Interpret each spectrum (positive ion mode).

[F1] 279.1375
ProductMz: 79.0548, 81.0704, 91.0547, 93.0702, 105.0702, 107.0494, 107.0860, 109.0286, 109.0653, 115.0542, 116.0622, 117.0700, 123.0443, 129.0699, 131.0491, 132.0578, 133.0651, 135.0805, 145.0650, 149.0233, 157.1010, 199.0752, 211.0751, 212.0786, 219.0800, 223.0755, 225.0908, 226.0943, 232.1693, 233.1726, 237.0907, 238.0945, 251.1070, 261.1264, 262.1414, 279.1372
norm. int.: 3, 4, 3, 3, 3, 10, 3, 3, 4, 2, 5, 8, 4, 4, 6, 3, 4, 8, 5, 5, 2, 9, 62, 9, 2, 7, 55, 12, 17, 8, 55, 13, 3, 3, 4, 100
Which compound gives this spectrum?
Tentatively Oc1ccc2cc1Oc1ccc(cc1)CCC=CC=CC2 or a related isomer (C19H18O2, [M+H]+). RT 3.1 min.
Candidates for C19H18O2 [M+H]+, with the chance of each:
Oc1ccc2cc1Oc1ccc(cc1)CCC=CC=CC2: 0.41
Oc1ccc2cc1-c1cc(ccc1O)CCC=CC=CC2: 0.03
not listed: 0.56
Peak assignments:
79.0548 C6H7+
81.0704 C6H9+
91.0547 C7H7+
93.0702 C7H9+
105.0702 C8H9+
107.0494 C7H7O+
107.0860 C8H11+
109.0286 C6H5O2+
109.0653 C7H9O+
117.0700 C9H9+
123.0443 C7H7O2+
129.0699 C10H9+
131.0491 C9H7O+
133.0651 C9H9O+
135.0805 C9H11O+
145.0650 C10H9O+
199.0752 C13H11O2+
211.0751 C14H11O2+
223.0755 C15H11O2+
225.0908 C15H13O2+
237.0907 C16H13O2+
251.1070 C17H15O2+
279.1372 C19H19O2+ (precursor)

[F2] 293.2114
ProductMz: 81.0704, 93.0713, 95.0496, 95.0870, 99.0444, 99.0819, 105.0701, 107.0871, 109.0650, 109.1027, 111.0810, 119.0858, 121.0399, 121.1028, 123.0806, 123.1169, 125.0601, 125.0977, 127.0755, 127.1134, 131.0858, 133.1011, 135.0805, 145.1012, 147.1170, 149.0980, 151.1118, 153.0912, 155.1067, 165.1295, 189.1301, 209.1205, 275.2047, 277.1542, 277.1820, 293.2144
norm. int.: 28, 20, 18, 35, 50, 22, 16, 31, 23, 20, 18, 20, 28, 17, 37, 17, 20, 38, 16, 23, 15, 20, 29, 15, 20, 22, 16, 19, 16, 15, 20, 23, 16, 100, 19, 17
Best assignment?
The ion is C18H29O3+. A better scan would help confirm this. RT 3.1 min.

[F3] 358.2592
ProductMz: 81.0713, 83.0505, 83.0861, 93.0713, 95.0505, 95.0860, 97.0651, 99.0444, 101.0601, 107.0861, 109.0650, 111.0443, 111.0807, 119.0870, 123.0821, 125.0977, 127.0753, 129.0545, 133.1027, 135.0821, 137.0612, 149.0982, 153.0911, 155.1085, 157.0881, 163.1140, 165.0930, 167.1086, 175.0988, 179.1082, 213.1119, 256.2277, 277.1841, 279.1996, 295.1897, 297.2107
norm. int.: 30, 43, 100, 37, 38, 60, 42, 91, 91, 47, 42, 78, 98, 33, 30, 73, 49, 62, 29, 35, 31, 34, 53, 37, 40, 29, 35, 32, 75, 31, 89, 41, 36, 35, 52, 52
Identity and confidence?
Best ion formula, uncertain: C19H36NO5+. A better scan would help confirm this. RT 3.1 min.
Peak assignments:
83.0861 C6H11+
95.0860 C7H11+
97.0651 C6H9O+
99.0444 C5H7O2+
101.0601 C5H9O2+
107.0861 C8H11+
109.0650 C7H9O+
111.0443 C6H7O2+
111.0807 C7H11O+
127.0753 C7H11O2+
129.0545 C6H9O3+
153.0911 C9H13O2+
157.0881 C11H11N+•
175.0988 C11H13NO+•
213.1119 C11H17O4+
256.2277 C15H30NO2+
295.1897 C17H27O4+

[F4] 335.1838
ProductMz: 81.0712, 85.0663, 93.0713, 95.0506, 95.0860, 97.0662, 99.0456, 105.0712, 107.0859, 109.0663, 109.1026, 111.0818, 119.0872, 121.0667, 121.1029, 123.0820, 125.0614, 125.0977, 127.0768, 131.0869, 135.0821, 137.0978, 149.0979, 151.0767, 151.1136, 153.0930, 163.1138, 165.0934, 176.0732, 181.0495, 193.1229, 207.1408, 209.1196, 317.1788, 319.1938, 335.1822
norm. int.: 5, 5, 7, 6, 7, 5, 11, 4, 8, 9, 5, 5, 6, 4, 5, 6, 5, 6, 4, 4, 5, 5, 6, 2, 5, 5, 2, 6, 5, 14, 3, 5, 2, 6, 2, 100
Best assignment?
Best ion formula, uncertain: C17H28NaO5+. A better scan would help confirm this. RT 3.1 min.

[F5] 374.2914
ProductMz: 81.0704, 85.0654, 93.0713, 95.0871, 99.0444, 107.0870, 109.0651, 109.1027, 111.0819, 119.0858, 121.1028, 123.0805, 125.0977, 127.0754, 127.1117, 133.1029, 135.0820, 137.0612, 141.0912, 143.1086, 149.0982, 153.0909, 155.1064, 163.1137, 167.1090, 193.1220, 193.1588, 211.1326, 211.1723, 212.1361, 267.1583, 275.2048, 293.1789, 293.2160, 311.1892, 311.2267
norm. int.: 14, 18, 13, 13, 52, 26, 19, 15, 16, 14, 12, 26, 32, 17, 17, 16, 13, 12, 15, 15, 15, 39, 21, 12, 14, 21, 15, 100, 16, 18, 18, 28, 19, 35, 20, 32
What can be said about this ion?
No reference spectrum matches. Formula: undetermined. Low-mass fragments fit 141.0912 C8H13O2+, 127.1117 C8H15O+, 127.0754 C7H11O2+, 123.0805 C8H11O+, 119.0858 C9H11+, 109.0651 C7H9O+, 99.0444 C5H7O2+, 85.0654 C5H9O+, 81.0704 C6H9+. RT 3.1 min.

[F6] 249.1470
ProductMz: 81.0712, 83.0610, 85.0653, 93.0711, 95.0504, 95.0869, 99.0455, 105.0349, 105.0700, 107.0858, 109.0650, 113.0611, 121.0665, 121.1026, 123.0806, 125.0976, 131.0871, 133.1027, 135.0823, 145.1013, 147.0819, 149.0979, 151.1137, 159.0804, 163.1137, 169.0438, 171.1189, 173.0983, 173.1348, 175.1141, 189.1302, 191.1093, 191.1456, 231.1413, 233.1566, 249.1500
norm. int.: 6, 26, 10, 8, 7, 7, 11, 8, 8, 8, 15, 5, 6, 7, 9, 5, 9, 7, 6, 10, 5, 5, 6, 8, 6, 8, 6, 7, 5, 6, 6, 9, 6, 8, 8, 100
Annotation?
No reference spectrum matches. Formula: undetermined. Low-mass fragments fit 145.1013 C11H13+, 123.0806 C8H11O+, 109.0650 C7H9O+, 107.0858 C8H11+, 105.0700 C8H9+, 85.0653 C5H9O+, 83.0610 C4H7N2+. RT 3.1 min.

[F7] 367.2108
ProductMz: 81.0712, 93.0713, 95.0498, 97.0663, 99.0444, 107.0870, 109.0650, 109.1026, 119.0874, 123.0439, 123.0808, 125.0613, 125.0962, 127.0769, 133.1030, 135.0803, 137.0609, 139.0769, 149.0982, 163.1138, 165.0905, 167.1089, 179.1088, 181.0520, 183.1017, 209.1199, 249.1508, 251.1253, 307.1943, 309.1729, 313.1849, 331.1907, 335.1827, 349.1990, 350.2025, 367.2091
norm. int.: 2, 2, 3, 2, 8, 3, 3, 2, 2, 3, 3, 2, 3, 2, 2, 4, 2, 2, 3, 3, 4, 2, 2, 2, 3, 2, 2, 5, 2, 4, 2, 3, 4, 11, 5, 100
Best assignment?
Best ion formula, uncertain: C18H32NaO6+. RT 3.1 min.

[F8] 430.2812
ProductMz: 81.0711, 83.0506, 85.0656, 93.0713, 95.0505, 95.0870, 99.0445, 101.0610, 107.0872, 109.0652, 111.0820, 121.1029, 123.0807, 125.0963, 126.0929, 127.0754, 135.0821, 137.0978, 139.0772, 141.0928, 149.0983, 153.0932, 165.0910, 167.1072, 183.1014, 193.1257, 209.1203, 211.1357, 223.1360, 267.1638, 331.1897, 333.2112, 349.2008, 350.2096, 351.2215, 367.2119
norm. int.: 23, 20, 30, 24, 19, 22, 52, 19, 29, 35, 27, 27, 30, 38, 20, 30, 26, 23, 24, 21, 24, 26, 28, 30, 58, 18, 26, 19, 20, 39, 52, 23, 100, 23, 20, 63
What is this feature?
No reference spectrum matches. Formula candidates: C22H40NO7+ 0.12. Low-mass fragments fit 167.1072 C10H15O2+, 127.0754 C7H11O2+, 125.0963 C8H13O+, 123.0807 C8H11O+, 109.0652 C7H9O+, 99.0445 C5H7O2+, 85.0656 C5H9O+. RT 3.2 min.

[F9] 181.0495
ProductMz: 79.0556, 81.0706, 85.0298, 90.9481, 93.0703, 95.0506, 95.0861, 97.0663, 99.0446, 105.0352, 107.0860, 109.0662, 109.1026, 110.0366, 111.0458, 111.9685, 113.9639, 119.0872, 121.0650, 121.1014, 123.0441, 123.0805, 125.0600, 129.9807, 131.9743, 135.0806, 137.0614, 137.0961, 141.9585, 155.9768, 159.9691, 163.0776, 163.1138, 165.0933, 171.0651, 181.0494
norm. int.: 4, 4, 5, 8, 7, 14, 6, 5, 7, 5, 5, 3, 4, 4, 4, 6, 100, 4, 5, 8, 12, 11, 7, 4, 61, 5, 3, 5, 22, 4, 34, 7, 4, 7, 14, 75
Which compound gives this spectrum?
The ion is C9H9O4+. Much of the strong signal is not assigned to this ion. RT 3.2 min.

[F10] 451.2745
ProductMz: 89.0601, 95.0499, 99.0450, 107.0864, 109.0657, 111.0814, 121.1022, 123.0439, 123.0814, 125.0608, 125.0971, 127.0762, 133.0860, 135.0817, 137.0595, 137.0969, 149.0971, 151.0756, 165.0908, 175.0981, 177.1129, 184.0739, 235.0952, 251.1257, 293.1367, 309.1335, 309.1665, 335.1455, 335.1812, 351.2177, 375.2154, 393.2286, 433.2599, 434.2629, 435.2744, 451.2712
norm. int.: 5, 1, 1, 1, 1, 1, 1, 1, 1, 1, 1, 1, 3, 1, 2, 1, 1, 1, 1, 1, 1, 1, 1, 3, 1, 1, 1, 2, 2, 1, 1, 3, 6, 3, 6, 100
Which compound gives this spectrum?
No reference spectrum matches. Formula: undetermined. Low-mass fragments fit 137.0969 C9H13O+, 133.0860 C6H13O3+, 127.0762 C7H11O2+, 109.0657 C7H9O+, 107.0864 C8H11+, 95.0499 C6H7O+, 89.0601 C4H9O2+. Often a marker: 133.0860 (polyethylene glycol unit), 89.0601 (polyethylene glycol unit); isomers are possible. RT 3.2 min.

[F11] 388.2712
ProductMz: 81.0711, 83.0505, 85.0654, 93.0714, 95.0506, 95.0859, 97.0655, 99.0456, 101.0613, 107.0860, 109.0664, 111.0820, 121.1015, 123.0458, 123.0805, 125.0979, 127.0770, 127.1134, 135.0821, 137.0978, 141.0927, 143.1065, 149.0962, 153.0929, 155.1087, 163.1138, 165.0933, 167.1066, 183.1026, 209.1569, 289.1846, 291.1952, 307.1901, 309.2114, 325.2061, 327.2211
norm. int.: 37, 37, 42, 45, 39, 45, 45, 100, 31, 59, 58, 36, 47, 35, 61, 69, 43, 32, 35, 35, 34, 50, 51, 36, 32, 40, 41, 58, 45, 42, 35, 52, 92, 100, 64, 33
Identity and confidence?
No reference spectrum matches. Formula: undetermined. Low-mass fragments fit 149.0962 C10H13O+, 123.0805 C8H11O+, 121.1015 C9H13+, 107.0860 C8H11+, 97.0655 C6H9O+, 95.0859 C7H11+, 85.0654 C5H9O+. RT 3.2 min.

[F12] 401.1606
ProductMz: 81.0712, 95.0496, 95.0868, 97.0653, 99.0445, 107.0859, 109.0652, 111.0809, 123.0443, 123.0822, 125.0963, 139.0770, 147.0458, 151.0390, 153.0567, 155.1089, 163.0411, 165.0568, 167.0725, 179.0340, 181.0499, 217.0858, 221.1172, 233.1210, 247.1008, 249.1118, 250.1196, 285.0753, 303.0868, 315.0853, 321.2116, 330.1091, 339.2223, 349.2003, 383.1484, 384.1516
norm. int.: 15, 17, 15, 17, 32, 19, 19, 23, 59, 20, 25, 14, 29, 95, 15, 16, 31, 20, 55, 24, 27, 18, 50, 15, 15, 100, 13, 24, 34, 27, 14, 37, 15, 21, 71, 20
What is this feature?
Best ion formula, uncertain: C22H25O7+. A better scan would help confirm this. RT 3.2 min.
Peak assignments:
95.0496 C6H7O+
97.0653 C6H9O+
99.0445 C5H7O2+
107.0859 C8H11+
109.0652 C7H9O+
111.0809 C7H11O+
123.0443 C7H7O2+
125.0963 C8H13O+
151.0390 C8H7O3+
179.0340 C9H7O4+
181.0499 C9H9O4+
217.0858 C13H13O3+
221.1172 C13H17O3+
249.1118 C14H17O4+
250.1196 C14H18O4+•
285.0753 C16H13O5+
303.0868 C16H15O6+
330.1091 C18H18O6+•
383.1484 C22H23O6+

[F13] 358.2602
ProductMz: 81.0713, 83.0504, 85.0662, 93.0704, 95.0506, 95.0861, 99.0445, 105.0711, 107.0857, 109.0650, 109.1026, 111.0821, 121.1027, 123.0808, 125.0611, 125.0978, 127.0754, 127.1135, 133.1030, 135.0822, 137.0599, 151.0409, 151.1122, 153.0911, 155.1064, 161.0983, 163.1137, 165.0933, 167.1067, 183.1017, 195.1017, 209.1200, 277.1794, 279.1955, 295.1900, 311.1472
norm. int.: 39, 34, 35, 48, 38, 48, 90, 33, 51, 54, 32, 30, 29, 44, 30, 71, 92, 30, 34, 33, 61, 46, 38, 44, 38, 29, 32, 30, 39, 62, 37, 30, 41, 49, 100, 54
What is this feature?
Best ion formula, uncertain: C19H36NO5+. A better scan would help confirm this. RT 3.2 min.

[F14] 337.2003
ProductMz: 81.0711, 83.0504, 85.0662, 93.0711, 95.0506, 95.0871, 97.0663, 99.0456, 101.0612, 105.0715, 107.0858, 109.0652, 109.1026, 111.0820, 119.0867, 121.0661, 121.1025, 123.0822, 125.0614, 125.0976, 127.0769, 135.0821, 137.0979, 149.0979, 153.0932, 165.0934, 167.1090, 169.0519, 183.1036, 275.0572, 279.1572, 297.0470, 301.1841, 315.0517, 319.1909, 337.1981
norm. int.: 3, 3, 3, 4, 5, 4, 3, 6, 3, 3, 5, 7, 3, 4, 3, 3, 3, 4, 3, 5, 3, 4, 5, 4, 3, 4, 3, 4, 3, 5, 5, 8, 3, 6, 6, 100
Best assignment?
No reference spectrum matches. Formula: undetermined. Mass differences fit H2O to 319.1909. Low-mass fragments fit 109.0652 C7H9O+, 107.0858 C8H11+. RT 3.2 min.

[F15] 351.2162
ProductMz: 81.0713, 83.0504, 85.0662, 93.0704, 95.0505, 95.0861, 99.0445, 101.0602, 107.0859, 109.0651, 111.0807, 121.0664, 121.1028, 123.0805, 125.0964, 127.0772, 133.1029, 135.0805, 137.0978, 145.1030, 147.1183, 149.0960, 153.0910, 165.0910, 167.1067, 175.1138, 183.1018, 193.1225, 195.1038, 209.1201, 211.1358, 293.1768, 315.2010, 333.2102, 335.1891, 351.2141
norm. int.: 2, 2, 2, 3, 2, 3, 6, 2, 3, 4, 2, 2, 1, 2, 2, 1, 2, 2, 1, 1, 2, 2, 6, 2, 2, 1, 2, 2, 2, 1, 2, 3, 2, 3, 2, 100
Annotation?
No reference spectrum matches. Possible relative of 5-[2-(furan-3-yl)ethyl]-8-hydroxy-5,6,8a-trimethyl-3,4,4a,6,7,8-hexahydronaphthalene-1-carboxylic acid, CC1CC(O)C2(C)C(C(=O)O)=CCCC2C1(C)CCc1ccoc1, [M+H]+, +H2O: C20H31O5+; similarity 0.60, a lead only. Formula candidates: C20H31O5+ 0.65. Under C20H31O5+: fragment formulas: 193.1225 C12H17O2+, 183.1018 C10H15O3+, 167.1067 C10H15O2+, 165.0910 C10H13O2+, 153.0910 C9H13O2+, 149.0960 C10H13O+, 135.0805 C9H11O+, 125.0964 C8H13O+, 123.0805 C8H11O+, 111.0807 C7H11O+, 109.0651 C7H9O+, 107.0859 C8H11+, 101.0602 C5H9O2+, 99.0445 C5H7O2+, 95.0861 C7H11+, 93.0704 C7H9+. RT 3.2 min.

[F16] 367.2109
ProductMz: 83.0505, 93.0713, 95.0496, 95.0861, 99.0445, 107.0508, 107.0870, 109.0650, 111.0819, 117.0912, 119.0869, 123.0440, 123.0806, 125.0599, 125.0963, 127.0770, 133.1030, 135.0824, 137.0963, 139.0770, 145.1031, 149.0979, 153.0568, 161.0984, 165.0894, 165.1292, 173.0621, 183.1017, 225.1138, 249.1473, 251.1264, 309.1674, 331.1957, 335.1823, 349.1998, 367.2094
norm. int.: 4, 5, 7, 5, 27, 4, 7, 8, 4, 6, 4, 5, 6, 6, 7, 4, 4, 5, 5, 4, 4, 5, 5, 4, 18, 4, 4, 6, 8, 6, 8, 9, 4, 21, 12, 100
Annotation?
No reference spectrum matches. Formula: undetermined. Low-mass fragments fit 137.0963 C9H13O+, 125.0963 C8H13O+, 125.0599 C7H9O2+, 123.0806 C8H11O+, 123.0440 C7H7O2+, 117.0912 C6H13O2+, 109.0650 C7H9O+, 99.0445 C5H7O2+, 95.0861 C7H11+, 95.0496 C6H7O+. RT 3.2 min.

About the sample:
Listed for the study as a whole: Homo sapiens, environmental samples
Instrument: Orbitrap (Q-Exactive)
Preparation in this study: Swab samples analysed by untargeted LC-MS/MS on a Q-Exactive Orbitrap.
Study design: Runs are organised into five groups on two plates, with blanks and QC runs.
Material: swab
